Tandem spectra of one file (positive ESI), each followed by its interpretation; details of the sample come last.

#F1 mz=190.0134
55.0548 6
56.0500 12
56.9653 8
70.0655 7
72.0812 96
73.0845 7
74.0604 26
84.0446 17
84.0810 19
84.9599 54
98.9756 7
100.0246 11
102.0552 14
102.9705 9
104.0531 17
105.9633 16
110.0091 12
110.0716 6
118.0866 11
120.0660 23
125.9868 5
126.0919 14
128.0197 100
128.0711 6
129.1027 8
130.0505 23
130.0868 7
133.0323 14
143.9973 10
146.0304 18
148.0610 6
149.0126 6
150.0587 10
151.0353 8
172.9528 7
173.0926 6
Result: Not annotated. RT 0.3 min.

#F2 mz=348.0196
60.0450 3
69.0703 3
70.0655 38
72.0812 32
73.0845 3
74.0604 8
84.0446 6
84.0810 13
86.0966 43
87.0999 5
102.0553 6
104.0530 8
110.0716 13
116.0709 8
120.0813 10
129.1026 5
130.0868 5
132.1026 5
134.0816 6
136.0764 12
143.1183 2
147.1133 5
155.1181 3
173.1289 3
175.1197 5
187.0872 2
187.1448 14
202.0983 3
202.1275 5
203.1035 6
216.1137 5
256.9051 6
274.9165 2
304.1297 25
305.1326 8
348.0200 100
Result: The ion is C11H11N5NaO3S2+. This ion alone may not settle the call. RT 1.4 min.

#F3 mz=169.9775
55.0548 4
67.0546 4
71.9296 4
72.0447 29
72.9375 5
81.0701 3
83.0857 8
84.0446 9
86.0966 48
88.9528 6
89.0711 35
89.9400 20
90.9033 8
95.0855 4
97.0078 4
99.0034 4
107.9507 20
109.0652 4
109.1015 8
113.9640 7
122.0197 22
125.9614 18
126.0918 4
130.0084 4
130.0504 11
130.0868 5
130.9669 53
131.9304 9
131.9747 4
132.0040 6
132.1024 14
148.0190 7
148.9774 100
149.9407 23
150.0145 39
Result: Reads as inorganic or metal-containing ion. A better scan would help confirm this. Estimated probability 0.78. RT 2.4 min.

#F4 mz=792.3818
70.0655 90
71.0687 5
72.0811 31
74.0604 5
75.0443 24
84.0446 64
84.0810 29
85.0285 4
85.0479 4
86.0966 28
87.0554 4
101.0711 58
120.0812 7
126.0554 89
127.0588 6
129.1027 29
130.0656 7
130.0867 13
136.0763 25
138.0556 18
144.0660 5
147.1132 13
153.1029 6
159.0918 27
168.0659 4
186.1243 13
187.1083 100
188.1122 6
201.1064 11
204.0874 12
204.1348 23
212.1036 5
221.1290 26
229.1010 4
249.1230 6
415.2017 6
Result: By mass alone: 159.0918 C10H11N2+, 153.1029 C8H13N2O+, 147.1132 C6H15N2O2+, 138.0556 C7H8NO2+, 136.0763 C8H10NO+, 130.0867 C6H12NO2+, 130.0656 C9H8N+, 129.1027 C6H13N2O+, 126.0554 C6H8NO2+, 120.0812 C8H10N+, 101.0711 C4H9N2O+, 86.0966 C5H12N+, 84.0810 C5H10N+, 84.0446 C4H6NO+, 75.0443 C3H7O2+, 72.0811 C4H10N+, 70.0655 C4H8N+. Possible markers: 159.0918 (tryptophan immonium), 136.0763 (tyrosine immonium), 86.0966 (leucine or isoleucine immonium). RT 2.3 min.

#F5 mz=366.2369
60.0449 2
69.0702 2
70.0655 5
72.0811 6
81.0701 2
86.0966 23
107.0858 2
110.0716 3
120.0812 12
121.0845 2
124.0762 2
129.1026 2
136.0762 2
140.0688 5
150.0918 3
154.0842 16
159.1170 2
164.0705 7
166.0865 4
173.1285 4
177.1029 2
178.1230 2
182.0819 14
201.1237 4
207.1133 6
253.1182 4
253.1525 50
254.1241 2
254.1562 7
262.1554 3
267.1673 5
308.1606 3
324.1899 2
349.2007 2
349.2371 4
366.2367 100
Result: Likely formula C17H33N3O4 ([M+Na]+, ion C17H33N3NaO4+). Estimated probability 0.88. RT 2.4 min.
Peak assignments: 60.0449 C2H6NO+; 70.0655 C4H8N+; 72.0811 C4H10N+; 86.0966 C5H12N+; 110.0716 C5H8N3+; 120.0812 C8H10N+; 129.1026 C6H13N2O+; 140.0688 C5H11NNaO2+; 150.0918 C9H12NO+; 154.0842 C6H13NNaO2+; 164.0705 C9H10NO2+; 166.0865 C9H12NO2+; 173.1285 C8H17N2O2+; 178.1230 C11H16NO+; 182.0819 C9H12NO3+; 201.1237 C9H17N2O3+; 253.1525 C11H22N2NaO3+; 324.1899 C14H27N3NaO4+; 366.2367 C17H33N3NaO4+ precursor

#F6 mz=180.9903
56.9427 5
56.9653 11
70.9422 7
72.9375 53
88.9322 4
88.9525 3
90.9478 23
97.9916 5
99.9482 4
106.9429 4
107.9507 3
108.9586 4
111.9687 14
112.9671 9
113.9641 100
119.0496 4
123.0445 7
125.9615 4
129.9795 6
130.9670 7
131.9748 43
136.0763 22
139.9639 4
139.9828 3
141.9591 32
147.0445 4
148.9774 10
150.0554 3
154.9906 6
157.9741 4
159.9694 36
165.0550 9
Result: Reads as inorganic or metal-containing ion. Estimated probability 0.80. RT 0.6 min.

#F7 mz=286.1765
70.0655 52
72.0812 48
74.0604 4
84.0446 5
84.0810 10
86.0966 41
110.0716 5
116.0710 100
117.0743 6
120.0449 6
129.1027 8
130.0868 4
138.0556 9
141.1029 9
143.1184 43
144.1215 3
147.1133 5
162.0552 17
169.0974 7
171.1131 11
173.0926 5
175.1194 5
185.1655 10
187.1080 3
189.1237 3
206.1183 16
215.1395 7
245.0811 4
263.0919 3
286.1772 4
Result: Tentatively Ala-Val-Pro, CC(N)C(=O)NC(C(=O)N1CCCC1C(=O)O)C(C)C or a related isomer (C13H23N3O4, [M+H]+). Class: Carboxylic acids and derivatives. Estimated probability 0.52. RT 0.6 min.
Peak assignments: 70.0655 C4H8N+; 72.0812 C4H10N+; 84.0446 C4H6NO+; 84.0810 C5H10N+; 86.0966 C5H12N+; 110.0716 C5H8N3+; 116.0710 C5H10NO2+; 120.0449 C7H6NO+; 129.1027 C6H13N2O+; 138.0556 C7H8NO2+; 141.1029 C7H13N2O+; 143.1184 C7H15N2O+; 147.1133 C6H15N2O2+; 169.0974 C8H13N2O2+; 171.1131 C8H15N2O2+; 173.0926 C7H13N2O3+; 185.1655 C10H21N2O+; 206.1183 C12H16NO2+; 215.1395 C10H19N2O3+; 286.1772 C13H24N3O4+ precursor
Candidates for C13H23N3O4 [M+H]+, with the chance of each: Ala-Val-Pro, CC(N)C(=O)NC(C(=O)N1CCCC1C(=O)O)C(C)C 0.30; Val-Ala-Pro, CC(NC(=O)C(N)C(C)C)C(=O)N1CCCC1C(=O)O 0.04; CC(C)CC(N)C(=O)NCC(=O)N1CCCC1C(=O)O 0.04; other 0.62

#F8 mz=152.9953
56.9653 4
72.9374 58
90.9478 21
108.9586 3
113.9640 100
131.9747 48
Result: Reads as inorganic or metal-containing ion. Estimated probability 0.80. RT 0.8 min.

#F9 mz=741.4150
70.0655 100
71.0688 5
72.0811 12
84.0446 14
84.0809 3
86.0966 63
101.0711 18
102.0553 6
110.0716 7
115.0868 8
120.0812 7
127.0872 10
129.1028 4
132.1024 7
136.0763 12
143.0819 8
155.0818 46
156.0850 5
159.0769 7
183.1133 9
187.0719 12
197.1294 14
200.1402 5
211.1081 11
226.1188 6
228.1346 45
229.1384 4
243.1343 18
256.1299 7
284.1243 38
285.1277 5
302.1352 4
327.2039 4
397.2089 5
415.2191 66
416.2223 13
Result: By mass alone: 159.0769 C6H11N2O3+, 155.0818 C7H11N2O2+, 143.0819 C6H11N2O2+, 136.0763 C8H10NO+, 132.1024 C6H14NO2+, 127.0872 C6H11N2O+, 120.0812 C8H10N+, 115.0868 C5H11N2O+, 110.0716 C5H8N3+, 102.0553 C4H8NO2+, 101.0711 C4H9N2O+, 86.0966 C5H12N+, 84.0446 C4H6NO+, 72.0811 C4H10N+, 70.0655 C4H8N+. Possible markers: 86.0966 (leucine or isoleucine immonium), 70.0655 (proline immonium). RT 2.5 min.

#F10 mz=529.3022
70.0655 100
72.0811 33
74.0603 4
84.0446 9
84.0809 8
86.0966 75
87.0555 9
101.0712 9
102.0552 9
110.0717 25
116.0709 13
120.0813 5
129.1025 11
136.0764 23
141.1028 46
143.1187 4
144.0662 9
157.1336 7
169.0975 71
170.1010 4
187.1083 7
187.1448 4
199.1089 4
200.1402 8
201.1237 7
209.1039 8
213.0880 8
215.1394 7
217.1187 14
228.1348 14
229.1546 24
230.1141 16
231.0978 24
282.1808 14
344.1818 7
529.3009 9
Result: Tentatively Valylphenylalanine, CC(C)C(N)C(=O)NC(Cc1ccccc1)C(=O)O or a related isomer (C14H20N2O3, [2M+H]+). This ion alone may not settle the call. Estimated probability 0.52. RT 1.8 min.
Peak assignments: 70.0655 C4H8N+; 72.0811 C4H10N+; 74.0603 C3H8NO+; 84.0446 C4H6NO+; 84.0809 C5H10N+; 86.0966 C5H12N+; 87.0555 C3H7N2O+; 101.0712 C4H9N2O+; 102.0552 C4H8NO2+; 110.0717 C5H8N3+; 116.0709 C5H10NO2+; 120.0813 C8H10N+; 129.1025 C6H13N2O+; 136.0764 C8H10NO+; 141.1028 C7H13N2O+; 144.0662 C6H10NO3+; 157.1336 C8H17N2O+; 169.0975 C8H13N2O2+; 187.1083 C8H15N2O3+; 187.1448 C9H19N2O2+; 199.1089 C9H15N2O3+; 200.1402 C9H18N3O2+; 201.1237 C9H17N2O3+; 209.1039 C9H13N4O2+; 213.0880 C9H13N2O4+; 215.1394 C10H19N2O3+; 217.1187 C9H17N2O4+; 228.1348 C10H18N3O3+; 229.1546 C11H21N2O3+; 230.1141 C9H16N3O4+; 231.0978 C9H15N2O5+; 344.1818 C15H26N3O6+; 529.3009 C28H41N4O6+ precursor

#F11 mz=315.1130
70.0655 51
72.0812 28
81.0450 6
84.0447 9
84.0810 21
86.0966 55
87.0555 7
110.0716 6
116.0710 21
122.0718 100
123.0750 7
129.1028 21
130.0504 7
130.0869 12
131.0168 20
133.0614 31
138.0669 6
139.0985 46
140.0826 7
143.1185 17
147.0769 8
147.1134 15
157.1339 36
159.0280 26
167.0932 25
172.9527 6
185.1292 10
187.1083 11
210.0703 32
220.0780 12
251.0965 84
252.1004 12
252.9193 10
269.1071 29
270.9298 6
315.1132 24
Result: Precursor loses CH2O2 to 269.1071, CH2O2 + H2O to 251.0965. Formula candidates: C12H19N4O4S+ 0.56. The first would be C12H18N4O4S as [M+H]+. If C12H19N4O4S+: peaks explained: 269.1071 C11H17N4O2S+, 251.0965 C11H15N4OS+, 210.0703 C9H12N3OS+, 187.1083 C8H15N2O3+, 185.1292 C9H17N2O2+, 167.0932 C7H11N4O+, 157.1339 C8H17N2O+, 147.1134 C6H15N2O2+, 147.0769 C5H11N2O3+, 143.1185 C7H15N2O+, 140.0826 C6H10N3O+, 139.0985 C6H11N4+, 138.0669 C6H8N3O+, 133.0614 C4H9N2O3+, 131.0168 C5H7O2S+, 130.0869 C6H12NO2+, 130.0504 C5H8NO3+, 129.1028 C6H13N2O+, 122.0718 C6H8N3+, 116.0710 C5H10NO2+, 110.0716 C5H8N3+, 87.0555 C3H7N2O+, 86.0966 C5H12N+, 84.0810 C5H10N+, 84.0447 C4H6NO+, 81.0450 C4H5N2+, 72.0812 C4H10N+, 70.0655 C4H8N+. RT 0.4 min.

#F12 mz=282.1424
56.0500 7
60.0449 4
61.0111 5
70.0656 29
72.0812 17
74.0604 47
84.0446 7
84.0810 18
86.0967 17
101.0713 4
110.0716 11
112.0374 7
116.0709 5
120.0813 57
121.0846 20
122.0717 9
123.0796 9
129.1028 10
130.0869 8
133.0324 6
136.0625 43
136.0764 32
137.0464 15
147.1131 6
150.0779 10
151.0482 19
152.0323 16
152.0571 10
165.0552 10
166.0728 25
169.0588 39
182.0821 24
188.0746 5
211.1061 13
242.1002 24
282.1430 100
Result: Likely formula C11H21N3O4 ([M+Na]+, ion C11H21N3NaO4+). Estimated probability 0.85. RT 0.6 min.
Peak assignments: 56.0500 C3H6N+; 60.0449 C2H6NO+; 70.0656 C4H8N+; 72.0812 C4H10N+; 74.0604 C3H8NO+; 84.0446 C4H6NO+; 84.0810 C5H10N+; 86.0967 C5H12N+; 101.0713 C4H9N2O+; 110.0716 C5H8N3+; 112.0374 C3H7NNaO2+; 116.0709 C5H10NO2+; 120.0813 C8H10N+; 122.0717 C6H8N3+; 123.0796 C6H9N3+•; 129.1028 C6H13N2O+; 130.0869 C6H12NO2+; 136.0625 C7H8N2O+•; 136.0764 C8H10NO+; 147.1131 C6H15N2O2+; 151.0482 C5H8N2NaO2+; 152.0323 C5H7NNaO3+; 165.0552 C9H9O3+; 169.0588 C5H10N2NaO3+; 182.0821 C9H12NO3+; 211.1061 C8H16N2NaO3+; 282.1430 C11H21N3NaO4+ precursor

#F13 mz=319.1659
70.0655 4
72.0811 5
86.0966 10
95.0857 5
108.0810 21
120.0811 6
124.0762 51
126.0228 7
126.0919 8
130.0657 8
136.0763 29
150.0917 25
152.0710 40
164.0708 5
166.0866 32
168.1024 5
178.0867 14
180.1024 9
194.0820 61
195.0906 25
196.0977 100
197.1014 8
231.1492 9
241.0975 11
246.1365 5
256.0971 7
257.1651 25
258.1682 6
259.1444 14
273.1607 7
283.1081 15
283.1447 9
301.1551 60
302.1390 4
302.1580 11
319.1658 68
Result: The ion is C17H23N2O4+. A better scan would help confirm this. Estimated probability 0.95. RT 2.6 min.
Peak assignments: 70.0655 C4H8N+; 72.0811 C4H10N+; 86.0966 C5H12N+; 95.0857 C7H11+; 108.0810 C7H10N+; 120.0811 C8H10N+; 124.0762 C7H10NO+; 126.0919 C7H12NO+; 130.0657 C9H8N+; 136.0763 C8H10NO+; 150.0917 C9H12NO+; 152.0710 C8H10NO2+; 164.0708 C9H10NO2+; 166.0866 C9H12NO2+; 168.1024 C9H14NO2+; 178.0867 C10H12NO2+; 180.1024 C10H14NO2+; 194.0820 C10H12NO3+; 196.0977 C10H14NO3+; 231.1492 C14H19N2O+; 241.0975 C14H13N2O2+; 256.0971 C15H14NO3+; 257.1651 C16H21N2O+; 259.1444 C15H19N2O2+; 273.1607 C16H21N2O2+; 283.1447 C17H19N2O2+; 301.1551 C17H21N2O3+; 302.1390 C17H20NO4+; 319.1658 C17H23N2O4+ precursor

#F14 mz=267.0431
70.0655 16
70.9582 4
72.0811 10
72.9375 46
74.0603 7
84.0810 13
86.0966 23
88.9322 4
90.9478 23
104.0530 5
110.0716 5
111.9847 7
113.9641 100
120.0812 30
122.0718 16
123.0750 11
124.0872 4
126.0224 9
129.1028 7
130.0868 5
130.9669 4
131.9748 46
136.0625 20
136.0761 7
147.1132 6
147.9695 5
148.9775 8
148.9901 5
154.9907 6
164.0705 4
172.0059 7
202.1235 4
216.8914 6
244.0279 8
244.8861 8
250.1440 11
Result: Probably not a sample metabolite as such: iron adduct ion, FeC10H15N2O3+. Estimated probability 0.51. RT 1.3 min.

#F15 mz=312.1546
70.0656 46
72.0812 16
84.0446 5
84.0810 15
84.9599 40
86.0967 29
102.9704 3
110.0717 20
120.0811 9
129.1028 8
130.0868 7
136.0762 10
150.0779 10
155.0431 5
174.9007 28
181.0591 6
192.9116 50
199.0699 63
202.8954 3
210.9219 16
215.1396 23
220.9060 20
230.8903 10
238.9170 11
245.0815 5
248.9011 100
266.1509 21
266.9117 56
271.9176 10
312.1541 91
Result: By mass alone: 150.0779 C6H8N5+, 136.0762 C8H10NO+, 130.0868 C6H12NO2+, 129.1028 C6H13N2O+, 120.0811 C8H10N+, 110.0717 C5H8N3+, 86.0967 C5H12N+, 84.0810 C5H10N+, 72.0812 C4H10N+, 70.0656 C4H8N+. Possible markers: 110.0717 (histidine immonium), 86.0967 (leucine or isoleucine immonium), 84.0810 (lysine or pipecolate immonium). RT 0.7 min.

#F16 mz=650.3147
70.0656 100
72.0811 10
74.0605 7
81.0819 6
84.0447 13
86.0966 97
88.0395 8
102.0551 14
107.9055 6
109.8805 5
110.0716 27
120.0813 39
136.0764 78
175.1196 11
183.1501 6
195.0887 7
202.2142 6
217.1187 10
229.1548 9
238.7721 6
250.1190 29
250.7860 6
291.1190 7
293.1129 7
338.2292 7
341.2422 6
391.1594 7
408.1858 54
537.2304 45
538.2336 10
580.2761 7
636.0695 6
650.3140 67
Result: Likely formula C27H45N7O10 ([M+Na]+, ion C27H45N7NaO10+). This ion alone may not settle the call. Estimated probability 0.79. RT 2.1 min.
Peak assignments: 70.0656 C4H8N+; 72.0811 C4H10N+; 74.0605 C3H8NO+; 84.0447 C4H6NO+; 86.0966 C5H12N+; 88.0395 C3H6NO2+; 102.0551 C4H8NO2+; 110.0716 C5H8N3+; 120.0813 C8H10N+; 136.0764 C8H10NO+; 175.1196 C6H15N4O2+; 183.1501 C10H19N2O+; 195.0887 C8H11N4O2+; 229.1548 C11H21N2O3+; 250.1190 C12H16N3O3+; 650.3140 C27H45N7NaO10+ precursor

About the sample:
Species: Mus musculus
Mass spectrometer: Q-Exactive
Material: feces
Data set: assorted dataset
Repository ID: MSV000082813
